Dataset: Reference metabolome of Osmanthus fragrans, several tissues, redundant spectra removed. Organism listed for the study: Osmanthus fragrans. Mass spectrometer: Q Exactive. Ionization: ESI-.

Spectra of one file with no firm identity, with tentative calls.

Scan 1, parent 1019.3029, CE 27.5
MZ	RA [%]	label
71.0137	4
85.0294	10	C4H5O2-
93.0345	3
113.0244	9	C5H5O3-
132.0216	4
133.0294	45	C8H5O2-
134.0380	3
135.0451	13	C8H7O2-
149.0242	5	C8H5O3-
161.0242	100	C9H5O3-
162.0274	3
164.0477	5
179.0347	10	C9H7O4-
179.0707	3
191.0558	34	C7H11O6-
801.2599	52
802.2628	6
827.2392	24
828.2442	3
845.2479	2
1019.2996	5	precursor
What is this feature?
Ion formula probably C47H55O25-.

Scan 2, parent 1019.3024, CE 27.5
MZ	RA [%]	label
71.0138	7	C3H3O2-
85.0294	10	C4H5O2-
93.0344	9	C6H5O-
95.0138	4	C5H3O2-
113.0244	18	C5H5O3-
132.0215	5
133.0294	53	C8H5O2-
135.0451	19	C8H7O2-
137.0241	4
147.0450	3
159.0450	4
161.0242	100	C9H5O3-
162.0275	3
173.0453	7	C7H9O5-
179.0348	13	C9H7O4-
191.0556	3
237.0558	2
255.0659	3
265.0500	3
283.0609	15
298.0843	15
313.1078	22
331.1179	2
639.2287	3
683.2174	6	C38H35O12-
801.2635	4
845.2498	77
846.2527	11
857.2722	3
1019.3024	39	precursor
Which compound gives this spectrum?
Ion formula probably C47H55O25-.

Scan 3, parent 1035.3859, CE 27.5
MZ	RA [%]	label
93.0345	6	C6H5O-
109.0295	3
121.0295	9	C7H5O2-
122.0373	17	C7H6O2-•
133.0298	3
136.0164	7
137.0243	14	C7H5O3-
149.0243	30	C8H5O3-
150.0321	100	C8H6O3-•
151.0035	7
151.0401	11	C8H7O3-
164.0477	6
165.0191	26	C8H5O4-
165.0555	84	C9H9O3-
166.0269	17	C8H6O4-•
177.0554	4
179.0346	7	C9H7O4-
179.0708	5
180.0426	18	C9H8O4-•
181.0504	23	C9H9O4-
193.0503	3
195.0659	74	C10H11O4-
205.0498	5
225.0764	15
373.1284	9
387.1484	4
403.1392	5
417.1552	18	C22H25O8-
421.1501	9	C21H25O9-
565.2075	22
595.2176	14
613.2284	14
743.2689	3
773.2812	3
791.2903	5
839.3124	5	C43H51O17- (C10H12O4 lost)
What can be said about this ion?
Likely formula C52H62O19 ([M+HCOO]-, ion C53H63O21-).
